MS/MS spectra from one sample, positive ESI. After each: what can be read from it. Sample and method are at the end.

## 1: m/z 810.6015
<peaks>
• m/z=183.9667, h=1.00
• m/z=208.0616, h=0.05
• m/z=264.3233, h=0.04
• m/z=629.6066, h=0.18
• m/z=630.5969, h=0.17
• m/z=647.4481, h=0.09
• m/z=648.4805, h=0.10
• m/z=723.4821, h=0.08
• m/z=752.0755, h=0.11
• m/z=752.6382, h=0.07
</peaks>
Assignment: Best ion formula, uncertain: C46H85NO8P+. Much of the strong signal is not assigned to this ion. It comes off at 15.4 min.

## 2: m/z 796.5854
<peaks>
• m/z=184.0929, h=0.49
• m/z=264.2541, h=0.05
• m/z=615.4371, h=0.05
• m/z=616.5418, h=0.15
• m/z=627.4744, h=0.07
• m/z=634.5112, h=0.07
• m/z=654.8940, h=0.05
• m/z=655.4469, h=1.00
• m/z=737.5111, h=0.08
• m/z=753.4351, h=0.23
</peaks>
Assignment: Best ion formula, uncertain: C45H83NO8P+. This scan alone may not settle the call. Much of the strong signal is not assigned to this ion. It comes off at 15.4 min.

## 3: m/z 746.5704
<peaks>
• m/z=184.0282, h=0.92
• m/z=463.5099, h=0.04
• m/z=577.4084, h=0.02
• m/z=605.5587, h=1.00, label=C36H78O4P+ loss of C5H3NO4
• m/z=644.6733, h=0.02
• m/z=664.3284, h=0.02
• m/z=703.6245, h=0.22
• m/z=704.7354, h=0.04
• m/z=728.2053, h=0.05
• m/z=729.3579, h=0.07
</peaks>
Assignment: Best ion formula, uncertain: C41H81NO8P+. It comes off at 15.9 min.

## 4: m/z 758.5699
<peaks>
• m/z=184.0405, h=1.00, label=C11H6NO2+
• m/z=209.1404, h=0.03
• m/z=281.0100, h=0.25
• m/z=355.1828, h=0.05
• m/z=391.1705, h=0.06
• m/z=392.2261, h=0.02
• m/z=428.9940, h=0.13
• m/z=502.1368, h=0.02
• m/z=503.2704, h=0.04
• m/z=699.4832, h=0.26
</peaks>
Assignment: Best ion formula, uncertain: C42H81NO8P+. It comes off at 16.2 min.

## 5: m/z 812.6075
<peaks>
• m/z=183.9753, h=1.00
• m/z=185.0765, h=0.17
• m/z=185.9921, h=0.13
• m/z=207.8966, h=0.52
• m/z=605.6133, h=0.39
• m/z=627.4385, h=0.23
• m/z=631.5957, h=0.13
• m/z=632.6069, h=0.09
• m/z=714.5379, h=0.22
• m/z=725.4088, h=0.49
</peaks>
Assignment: A weak lead: PC 38:4, C46H84NO8P, [M+H]+. The selected precursor is its M+2 isotope peak. It comes off at 16.3 min.

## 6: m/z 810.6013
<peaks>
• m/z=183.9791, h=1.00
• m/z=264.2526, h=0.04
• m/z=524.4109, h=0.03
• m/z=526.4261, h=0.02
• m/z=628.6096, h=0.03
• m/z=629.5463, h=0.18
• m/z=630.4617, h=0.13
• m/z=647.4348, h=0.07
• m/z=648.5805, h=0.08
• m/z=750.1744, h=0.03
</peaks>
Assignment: Likely the lipid PC 38:4 (C46H84NO8P, [M+H]+). It comes off at 16.4 min.

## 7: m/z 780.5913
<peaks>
• m/z=264.2686, h=0.23, label=C18H34N+
• m/z=335.3723, h=0.10
• m/z=389.3854, h=0.31
• m/z=392.3210, h=1.00
• m/z=488.2698, h=0.07
• m/z=564.1827, h=0.08
• m/z=721.4402, h=0.23
• m/z=737.3660, h=0.07
• m/z=737.8727, h=0.18
• m/z=762.6075, h=0.24
</peaks>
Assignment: Best ion formula, uncertain: C45H83NO7P+. It comes off at 16.6 min.

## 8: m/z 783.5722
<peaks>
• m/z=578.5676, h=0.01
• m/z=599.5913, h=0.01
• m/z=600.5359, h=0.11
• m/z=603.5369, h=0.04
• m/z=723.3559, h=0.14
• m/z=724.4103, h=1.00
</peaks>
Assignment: Best ion formula, uncertain: C44H81NO8P+. The selected precursor is its M+1 isotope peak. It comes off at 17.0 min.

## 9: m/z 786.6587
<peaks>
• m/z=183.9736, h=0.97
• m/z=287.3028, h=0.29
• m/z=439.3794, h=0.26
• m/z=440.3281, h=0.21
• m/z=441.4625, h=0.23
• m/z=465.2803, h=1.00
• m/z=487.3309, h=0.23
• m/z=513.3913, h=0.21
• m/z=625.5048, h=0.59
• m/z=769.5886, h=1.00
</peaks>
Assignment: Best ion formula, uncertain: C49H88NO6+. Much of the strong signal is not assigned to this ion. It comes off at 19.1 min.

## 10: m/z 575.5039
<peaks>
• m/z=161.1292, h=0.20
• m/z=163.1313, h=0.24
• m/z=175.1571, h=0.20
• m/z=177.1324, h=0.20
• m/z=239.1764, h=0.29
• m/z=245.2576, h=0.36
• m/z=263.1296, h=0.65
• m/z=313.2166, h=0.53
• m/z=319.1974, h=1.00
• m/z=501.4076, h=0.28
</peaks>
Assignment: Best ion formula, uncertain: C37H67O4+. Much of the strong signal is not assigned to this ion. It comes off at 19.8 min.

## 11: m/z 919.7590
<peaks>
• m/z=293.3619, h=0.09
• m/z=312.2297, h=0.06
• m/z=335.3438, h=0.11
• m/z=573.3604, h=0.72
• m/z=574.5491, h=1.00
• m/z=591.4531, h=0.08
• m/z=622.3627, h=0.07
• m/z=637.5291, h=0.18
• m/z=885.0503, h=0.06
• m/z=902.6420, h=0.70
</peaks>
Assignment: Best ion formula, uncertain: C59H100NO6+. The selected precursor is its M+1 isotope peak. It comes off at 21.1 min.

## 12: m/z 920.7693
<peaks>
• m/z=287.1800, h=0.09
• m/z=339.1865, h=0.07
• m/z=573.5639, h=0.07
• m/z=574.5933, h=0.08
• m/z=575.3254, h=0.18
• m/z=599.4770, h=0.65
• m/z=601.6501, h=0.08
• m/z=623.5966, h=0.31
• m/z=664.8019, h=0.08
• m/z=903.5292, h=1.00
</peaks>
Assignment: Best ion formula, uncertain: C59H102NO6+. Much of the strong signal is not assigned to this ion. It comes off at 21.2 min.

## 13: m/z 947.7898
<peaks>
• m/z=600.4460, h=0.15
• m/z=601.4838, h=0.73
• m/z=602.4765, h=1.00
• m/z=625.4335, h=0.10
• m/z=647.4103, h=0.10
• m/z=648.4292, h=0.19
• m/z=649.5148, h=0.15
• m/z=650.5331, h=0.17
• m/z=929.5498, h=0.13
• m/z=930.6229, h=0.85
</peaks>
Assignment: Best ion formula, uncertain: C61H104NO6+. The selected precursor is its M+1 isotope peak. It comes off at 21.6 min.

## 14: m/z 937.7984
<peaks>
• m/z=319.2942, h=0.18, label=C17H39N2O3+
• m/z=573.5468, h=0.62, label=C35H73O5+
• m/z=575.5211, h=0.23
• m/z=597.5405, h=0.28
• m/z=599.4968, h=0.32, label=C34H67N2O6+
• m/z=683.4977, h=0.13, label=C41H67N2O6+
• m/z=891.5343, h=1.00
• m/z=909.5532, h=0.12
• m/z=919.2036, h=0.26
• m/z=919.7444, h=0.14
</peaks>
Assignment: Best ion formula, uncertain: C59H105N2O6+. Another ion of the same compound would help confirm this. It comes off at 21.8 min.

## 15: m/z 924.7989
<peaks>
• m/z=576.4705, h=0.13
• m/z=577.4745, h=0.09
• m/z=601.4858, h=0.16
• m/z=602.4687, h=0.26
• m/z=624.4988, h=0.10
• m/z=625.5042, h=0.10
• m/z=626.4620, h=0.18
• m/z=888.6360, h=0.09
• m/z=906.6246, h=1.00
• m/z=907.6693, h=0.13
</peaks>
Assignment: Best ion formula, uncertain: C59H106NO6+. Much of the strong signal is not assigned to this ion. It comes off at 22.0 min.

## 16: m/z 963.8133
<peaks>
• m/z=317.1975, h=0.10, label=C16H29O6+
• m/z=337.3027, h=0.10
• m/z=343.1620, h=0.40, label=C19H23N2O4+
• m/z=575.3633, h=0.47
• m/z=597.4370, h=0.10
• m/z=599.4977, h=0.64
• m/z=601.4693, h=0.19
• m/z=623.4682, h=0.22, label=C40H63O5+
• m/z=655.2552, h=0.09
• m/z=917.5541, h=1.00
</peaks>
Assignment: Best ion formula, uncertain: C61H107N2O6+. Another ion of the same compound would help confirm this. It comes off at 22.1 min.

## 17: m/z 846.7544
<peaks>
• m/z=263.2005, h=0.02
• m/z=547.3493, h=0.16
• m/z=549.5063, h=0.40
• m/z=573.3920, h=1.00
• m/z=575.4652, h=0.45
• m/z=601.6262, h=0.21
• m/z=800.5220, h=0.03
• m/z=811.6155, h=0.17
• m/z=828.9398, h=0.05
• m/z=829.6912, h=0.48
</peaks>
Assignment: Best ion formula, uncertain: C53H100NO6+. This scan alone may not settle the call. Much of the strong signal is not assigned to this ion. It comes off at 22.2 min.

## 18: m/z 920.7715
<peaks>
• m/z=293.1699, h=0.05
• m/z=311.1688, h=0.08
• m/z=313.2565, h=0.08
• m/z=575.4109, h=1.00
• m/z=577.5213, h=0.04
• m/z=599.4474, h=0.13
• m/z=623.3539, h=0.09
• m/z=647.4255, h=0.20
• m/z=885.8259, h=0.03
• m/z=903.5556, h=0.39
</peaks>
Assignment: Best ion formula, uncertain: C59H102NO6+. Much of the strong signal is not assigned to this ion. It comes off at 22.3 min.

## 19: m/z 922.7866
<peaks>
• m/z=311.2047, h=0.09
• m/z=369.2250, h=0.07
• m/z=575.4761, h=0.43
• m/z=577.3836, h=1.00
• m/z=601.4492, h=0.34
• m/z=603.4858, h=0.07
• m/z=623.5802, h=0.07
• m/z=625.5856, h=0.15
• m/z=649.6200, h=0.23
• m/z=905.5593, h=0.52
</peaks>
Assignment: Best ion formula, uncertain: C59H104NO6+. Much of the strong signal is not assigned to this ion. It comes off at 22.6 min.

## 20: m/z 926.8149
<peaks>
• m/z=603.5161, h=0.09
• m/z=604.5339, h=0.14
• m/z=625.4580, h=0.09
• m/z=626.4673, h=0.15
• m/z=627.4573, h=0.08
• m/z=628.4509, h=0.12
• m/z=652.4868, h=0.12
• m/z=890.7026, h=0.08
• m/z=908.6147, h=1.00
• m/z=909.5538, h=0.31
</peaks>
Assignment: Best ion formula, uncertain: C59H106NO6+. The selected precursor is its M+2 isotope peak. It comes off at 22.8 min.

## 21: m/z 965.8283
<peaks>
• m/z=343.2001, h=0.12, label=C20H27N2O3+
• m/z=575.4426, h=0.12, label=C34H59N2O5+
• m/z=577.4382, h=0.18
• m/z=599.4719, h=0.35, label=C38H63O5+
• m/z=601.4365, h=0.61
• m/z=625.1596, h=0.08
• m/z=625.6920, h=0.08
• m/z=685.4365, h=0.08
• m/z=709.4111, h=0.08
• m/z=919.6581, h=1.00
</peaks>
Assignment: Best ion formula, uncertain: C61H109N2O6+. Another ion of the same compound would help confirm this. It comes off at 22.9 min.

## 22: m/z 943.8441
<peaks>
• m/z=321.1975, h=0.06, label=C21H25N2O+
• m/z=575.5406, h=0.08
• m/z=577.4316, h=1.00
• m/z=579.4800, h=0.06
• m/z=603.4642, h=0.91, label=C37H63O6+
• m/z=633.5045, h=0.08, label=C39H69O6+
• m/z=661.3822, h=0.10
• m/z=687.4291, h=0.13
• m/z=897.5673, h=0.89
• m/z=915.5867, h=0.19
</peaks>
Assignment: Best ion formula, uncertain: C59H111N2O6+. Another ion of the same compound would help confirm this. It comes off at 23.9 min.

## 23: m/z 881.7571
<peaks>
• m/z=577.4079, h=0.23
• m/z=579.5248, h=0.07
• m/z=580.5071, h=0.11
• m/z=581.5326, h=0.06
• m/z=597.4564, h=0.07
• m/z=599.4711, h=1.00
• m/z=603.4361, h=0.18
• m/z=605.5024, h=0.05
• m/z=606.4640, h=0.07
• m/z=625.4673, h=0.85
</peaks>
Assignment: Best ion formula, uncertain: C57H101O6+. Another ion of the same compound would help confirm this. Much of the strong signal is not assigned to this ion. It comes off at 24.2 min.

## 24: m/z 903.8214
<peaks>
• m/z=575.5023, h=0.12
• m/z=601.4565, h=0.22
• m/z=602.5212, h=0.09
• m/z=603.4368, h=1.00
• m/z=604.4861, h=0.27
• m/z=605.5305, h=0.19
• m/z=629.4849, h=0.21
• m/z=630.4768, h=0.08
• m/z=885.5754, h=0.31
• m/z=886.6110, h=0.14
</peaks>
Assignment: Best ion formula, uncertain: C57H108NO6+. The selected precursor is its M+1 isotope peak. It comes off at 24.3 min.

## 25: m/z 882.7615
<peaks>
• m/z=577.4852, h=0.21
• m/z=578.5004, h=0.08
• m/z=597.4316, h=0.07
• m/z=598.4971, h=0.04, label=C33H69NNaO6+
• m/z=599.4533, h=1.00
• m/z=600.4640, h=0.36, label=C35H63NNaO5+
• m/z=603.4712, h=0.17
• m/z=604.5707, h=0.06, label=C39H74NO3+
• m/z=625.4588, h=0.81
• m/z=626.4319, h=0.27
</peaks>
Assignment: Best ion formula, uncertain: C54H101NNaO6+. Another ion of the same compound would help confirm this. It comes off at 24.5 min.

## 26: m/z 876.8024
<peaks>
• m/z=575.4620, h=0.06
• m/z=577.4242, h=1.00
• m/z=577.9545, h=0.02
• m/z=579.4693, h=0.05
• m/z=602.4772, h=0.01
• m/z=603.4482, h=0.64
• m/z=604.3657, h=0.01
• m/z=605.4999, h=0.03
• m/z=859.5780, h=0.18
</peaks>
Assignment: Best ion formula, uncertain: C55H106NO6+. This scan alone may not settle the call. Much of the strong signal is not assigned to this ion. It comes off at 24.6 min.

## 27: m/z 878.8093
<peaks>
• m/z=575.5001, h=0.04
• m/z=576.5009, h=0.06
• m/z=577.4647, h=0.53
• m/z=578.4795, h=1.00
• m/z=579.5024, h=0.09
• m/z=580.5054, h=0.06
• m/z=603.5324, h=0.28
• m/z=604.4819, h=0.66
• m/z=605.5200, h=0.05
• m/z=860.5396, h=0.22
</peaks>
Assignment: Best ion formula, uncertain: C55H106NO6+. The selected precursor is its M+2 isotope peak. It comes off at 24.6 min.

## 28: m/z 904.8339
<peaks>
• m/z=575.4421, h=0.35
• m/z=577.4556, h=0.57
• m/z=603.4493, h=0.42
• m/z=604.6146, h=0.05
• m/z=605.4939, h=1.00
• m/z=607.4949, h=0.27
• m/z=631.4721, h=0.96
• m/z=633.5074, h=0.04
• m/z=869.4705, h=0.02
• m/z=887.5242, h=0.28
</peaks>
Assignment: Best ion formula, uncertain: C57H110NO6+. This scan alone may not settle the call. Much of the strong signal is not assigned to this ion. It comes off at 25.0 min.

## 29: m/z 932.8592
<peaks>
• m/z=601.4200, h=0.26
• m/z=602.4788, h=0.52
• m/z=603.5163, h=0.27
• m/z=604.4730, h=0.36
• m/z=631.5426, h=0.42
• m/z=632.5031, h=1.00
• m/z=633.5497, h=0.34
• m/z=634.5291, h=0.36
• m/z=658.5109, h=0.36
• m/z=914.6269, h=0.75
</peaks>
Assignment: Best ion formula, uncertain: C59H112NO6+. The selected precursor is its M+2 isotope peak. It comes off at 25.2 min.

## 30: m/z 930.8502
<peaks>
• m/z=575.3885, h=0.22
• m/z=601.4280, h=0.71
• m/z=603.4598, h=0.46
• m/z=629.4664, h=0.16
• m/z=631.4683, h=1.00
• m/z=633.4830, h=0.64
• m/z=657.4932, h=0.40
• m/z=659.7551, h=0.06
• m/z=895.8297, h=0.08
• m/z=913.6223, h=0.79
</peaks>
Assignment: Best ion formula, uncertain: C59H112NO6+. Much of the strong signal is not assigned to this ion. It comes off at 25.4 min.

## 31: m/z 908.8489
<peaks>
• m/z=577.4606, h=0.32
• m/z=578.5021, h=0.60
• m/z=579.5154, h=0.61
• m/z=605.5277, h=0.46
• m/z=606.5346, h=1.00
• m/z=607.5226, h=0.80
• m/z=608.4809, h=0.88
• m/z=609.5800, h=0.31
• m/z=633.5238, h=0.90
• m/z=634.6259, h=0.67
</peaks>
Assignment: Best ion formula, uncertain: C57H112NO6+. The selected precursor is its M+2 isotope peak. It comes off at 25.4 min.

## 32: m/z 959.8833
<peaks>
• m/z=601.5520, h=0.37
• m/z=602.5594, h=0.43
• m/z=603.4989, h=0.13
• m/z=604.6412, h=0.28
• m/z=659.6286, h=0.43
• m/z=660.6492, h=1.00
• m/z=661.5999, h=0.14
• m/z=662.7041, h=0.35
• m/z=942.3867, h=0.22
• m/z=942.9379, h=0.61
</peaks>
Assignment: Best ion formula, uncertain: C61H116NO6+. The selected precursor is its M+1 isotope peak. It comes off at 26.1 min.

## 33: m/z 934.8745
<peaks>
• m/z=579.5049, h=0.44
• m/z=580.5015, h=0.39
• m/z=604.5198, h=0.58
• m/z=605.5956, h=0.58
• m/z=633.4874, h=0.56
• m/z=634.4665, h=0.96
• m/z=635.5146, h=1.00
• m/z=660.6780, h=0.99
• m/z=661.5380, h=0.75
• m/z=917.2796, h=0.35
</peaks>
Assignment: Best ion formula, uncertain: C59H116NO6+. This scan alone may not settle the call. Much of the strong signal is not assigned to this ion. It comes off at 26.1 min.

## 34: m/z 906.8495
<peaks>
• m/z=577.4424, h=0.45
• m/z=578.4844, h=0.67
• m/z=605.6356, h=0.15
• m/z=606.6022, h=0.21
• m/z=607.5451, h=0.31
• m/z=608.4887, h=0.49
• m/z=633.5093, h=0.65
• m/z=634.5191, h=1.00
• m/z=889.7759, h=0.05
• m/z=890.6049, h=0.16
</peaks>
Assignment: Best ion formula, uncertain: C57H112NO6+. Much of the strong signal is not assigned to this ion. It comes off at 26.6 min.

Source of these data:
Organism or sample type: Mus musculus
Mass spectrometer: LTQ-FT Thermo Scientific
Genotype: wild type
Method: TG positive mode LC-MS, LTQ ion trap
Treatment: fed normal chow diet
Material: hepatocyte lipid droplets
Title: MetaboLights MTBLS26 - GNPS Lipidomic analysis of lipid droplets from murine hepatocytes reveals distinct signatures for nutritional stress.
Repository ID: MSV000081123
